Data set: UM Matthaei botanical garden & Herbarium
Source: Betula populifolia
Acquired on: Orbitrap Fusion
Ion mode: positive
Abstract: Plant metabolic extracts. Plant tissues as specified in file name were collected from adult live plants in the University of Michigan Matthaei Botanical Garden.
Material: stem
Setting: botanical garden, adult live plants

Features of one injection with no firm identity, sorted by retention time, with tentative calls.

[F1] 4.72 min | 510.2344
+++ 20-100%: 107.0496 [C7H7O+]	123.0444 [C7H7O2+]	149.0599 [C9H9O2+]	193.0863 [C11H13O3+]	207.1018 [C12H15O3+]	313.1434 [C19H21O4+]
++ 5-20%: 153.1270 [C10H17O+]	163.0755 [C10H11O2+]	165.0914 [C10H13O2+]	295.1340	331.1543 [C19H23O5+]	355.1589 [C14H27O10+]	373.1708	415.1812
+ 0-5%: 131.0493 [C9H7O+]	133.0645 [C9H9O+]	135.1171 [C10H15+]	137.0597 [C8H9O2+]	161.0597	163.0389	165.0547	189.0908	238.1060	271.0949	344.6820	348.0795
Which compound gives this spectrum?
Tentatively O=C(CCc1ccc(O)cc1)CC(CCc1ccc(O)c(O)c1)OC1OC(CO)C(O)C(O)C1O or a related isomer (C25H32O10, [M+NH4]+). Likely class: Diarylheptanoids.
Candidates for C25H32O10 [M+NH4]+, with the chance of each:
- O=C(CCc1ccc(O)cc1)CC(CCc1ccc(O)c(O)c1)OC1OC(CO)C(O)C(O)C1O, p=0.35
- other, p=0.65

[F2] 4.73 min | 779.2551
+++ 20-100%: 465.1546 [C26H25O8+]	617.2018 [C34H33O11+]
++ 5-20%: 107.0495 [C7H7O+]	123.0443 [C7H7O2+]	133.0650 [C9H9O+]	257.0448 [C14H9O5+]	259.0600 [C14H11O5+]	315.0863 [C17H15O6+]	409.0917 [C22H17O8+]	447.1439 [C26H23O7+]
+ 0-5%: 165.0549	245.0445 [C13H9O5+]	269.0442 [C15H9O5+]	297.0744	299.0551	341.1013 [C19H17O6+]	391.0808	599.1926
What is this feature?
Best ion formula, uncertain: C40H43O16+.

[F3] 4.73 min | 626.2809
+++ 20-100%: 107.0496 [C7H7O+]	133.0650 [C9H9O+]	177.0911 [C11H13O2+]	191.1068 [C12H15O2+]	297.1488 [C19H21O3+]	315.1590 [C19H23O4+]
++ 5-20%: 97.0288 [C5H5O2+]	115.0393 [C5H7O3+]	149.0598 [C9H9O2+]	165.0911 [C10H13O2+]
+ 0-5%: 69.0342	73.0291	85.0290 [C4H5O2+]	121.0653	127.0392	145.0497	279.1381 [C19H19O2+]
Best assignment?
Tentatively O=C(CCc1ccc(O)cc1)CC(CCc1ccc(O)cc1)OC1OCC(O)C(OC2OC(CO)C(O)C(O)C2O)C1O or a related isomer (C30H40O13, [M+NH4]+). Likely class: Diarylheptanoids.
Candidates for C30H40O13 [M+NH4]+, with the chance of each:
- O=C(CCc1ccc(O)cc1)CC(CCc1ccc(O)cc1)OC1OC(CO)C(O)C(O)C1OC1OCC(O)(CO)C1O, p=0.05
- O=C(CCc1ccc(O)cc1)CC(CCc1ccc(O)cc1)OC1OC(COC2OC(CO)C(O)C2O)C(O)C(O)C1O, p=0.04
- O=C(CCc1ccc(O)cc1)CC(CCc1ccc(O)cc1)OC1OC(COC2OCC(O)(CO)C2O)C(O)C(O)C1O, p=0.04
- O=C(CCc1ccc(O)cc1)CC(CCc1ccc(O)cc1)OC1OCC(O)C(OC2OC(CO)C(O)C(O)C2O)C1O, p=0.03
- other, p=0.84

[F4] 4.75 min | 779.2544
+++ 20-100%: 465.1548 [C26H25O8+]	617.2021 [C34H33O11+]
++ 5-20%: 107.0496 [C7H7O+]	123.0443 [C7H7O2+]	133.0649 [C9H9O+]	257.0445 [C14H9O5+]	259.0602 [C14H11O5+]	315.0864 [C17H15O6+]	409.0920 [C22H17O8+]	447.1440 [C26H23O7+]
+ 0-5%: 163.0754	245.0449 [C13H9O5+]	269.0446 [C15H9O5+]	273.0760	297.0758	299.0560	341.1018 [C19H17O6+]	391.0804	599.1909
Identity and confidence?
Best ion formula, uncertain: C40H43O16+.

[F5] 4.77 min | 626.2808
+++ 20-100%: 107.0495 [C7H7O+]	133.0649 [C9H9O+]	177.0911 [C11H13O2+]	191.1068 [C12H15O2+]	297.1487 [C19H21O3+]	315.1592 [C19H23O4+]
++ 5-20%: 97.0289 [C5H5O2+]	115.0393 [C5H7O3+]	133.0502 [C5H9O4+]	149.0599 [C9H9O2+]	165.0912 [C10H13O2+]
+ 0-5%: 69.0342	85.0290	87.0447	121.0650	150.0761	279.1382 [C19H19O2+]
What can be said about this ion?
Tentatively O=C(CCc1ccc(O)cc1)CC(CCc1ccc(O)cc1)OC1OCC(O)C(OC2OC(CO)C(O)C(O)C2O)C1O or a related isomer (C30H40O13, [M+NH4]+). Likely class: Diarylheptanoids.
Candidates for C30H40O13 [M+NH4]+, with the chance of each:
- O=C(CCc1ccc(O)cc1)CC(CCc1ccc(O)cc1)OC1OC(CO)C(O)C(O)C1OC1OCC(O)(CO)C1O, p=0.05
- O=C(CCc1ccc(O)cc1)CC(CCc1ccc(O)cc1)OC1OC(COC2OC(CO)C(O)C2O)C(O)C(O)C1O, p=0.04
- O=C(CCc1ccc(O)cc1)CC(CCc1ccc(O)cc1)OC1OC(COC2OCC(O)(CO)C2O)C(O)C(O)C1O, p=0.04
- O=C(CCc1ccc(O)cc1)CC(CCc1ccc(O)cc1)OC1OCC(O)C(OC2OC(CO)C(O)C(O)C2O)C1O, p=0.03
- other, p=0.84

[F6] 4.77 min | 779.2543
+++ 20-100%: 465.1547 [C26H25O8+]	617.2021 [C34H33O11+]
++ 5-20%: 107.0496 [C7H7O+]	123.0444 [C7H7O2+]	133.0650 [C9H9O+]	257.0447 [C14H9O5+]	259.0605 [C14H11O5+]	315.0860 [C17H15O6+]	409.0917 [C22H17O8+]	447.1440 [C26H23O7+]
+ 0-5%: 163.0752	165.0549	173.0600	245.0446 [C13H9O5+]	269.0450	273.0753	297.0766	299.0548	341.1023 [C19H17O6+]	391.0823	599.1907
Which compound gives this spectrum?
Best ion formula, uncertain: C40H43O16+.

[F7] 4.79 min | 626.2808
+++ 20-100%: 107.0496 [C7H7O+]	133.0650 [C9H9O+]	177.0911 [C11H13O2+]	191.1069 [C12H15O2+]	297.1487 [C19H21O3+]	315.1593 [C19H23O4+]
++ 5-20%: 97.0290 [C5H5O2+]	115.0393 [C5H7O3+]	133.0502 [C5H9O4+]	149.0598 [C9H9O2+]	165.0912 [C10H13O2+]
+ 0-5%: 69.0341	85.0290	87.0447	150.0765	279.1378 [C19H19O2+]
Which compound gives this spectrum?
Tentatively O=C(CCc1ccc(O)cc1)CC(CCc1ccc(O)cc1)OC1OCC(O)C(OC2OC(CO)C(O)C(O)C2O)C1O or a related isomer (C30H40O13, [M+NH4]+). Likely class: Diarylheptanoids.
Candidates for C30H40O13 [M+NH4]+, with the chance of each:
- O=C(CCc1ccc(O)cc1)CC(CCc1ccc(O)cc1)OC1OC(CO)C(O)C(O)C1OC1OCC(O)(CO)C1O, p=0.05
- O=C(CCc1ccc(O)cc1)CC(CCc1ccc(O)cc1)OC1OC(COC2OC(CO)C(O)C2O)C(O)C(O)C1O, p=0.04
- O=C(CCc1ccc(O)cc1)CC(CCc1ccc(O)cc1)OC1OC(COC2OCC(O)(CO)C2O)C(O)C(O)C1O, p=0.04
- O=C(CCc1ccc(O)cc1)CC(CCc1ccc(O)cc1)OC1OCC(O)C(OC2OC(CO)C(O)C(O)C2O)C1O, p=0.03
- other, p=0.84

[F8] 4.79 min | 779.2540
+++ 20-100%: 465.1546 [C26H25O8+]	617.2021 [C34H33O11+]
++ 5-20%: 85.0289 [C4H5O2+]	107.0495 [C7H7O+]	123.0443 [C7H7O2+]	133.0650 [C9H9O+]	257.0444 [C14H9O5+]	259.0605 [C14H11O5+]	315.0865 [C17H15O6+]	341.1012 [C19H17O6+]	409.0912 [C22H17O8+]	447.1440 [C26H23O7+]
+ 0-5%: 71.0499	147.0441 [C9H7O2+]	165.0547	245.0449 [C13H9O5+]	269.0448 [C15H9O5+]	297.0759	299.0542	301.0704	303.0861	317.1023	381.0978	391.0802	407.1125	429.1332	599.1901 [C34H31O10+]
What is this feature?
Best ion formula, uncertain: C40H43O16+.
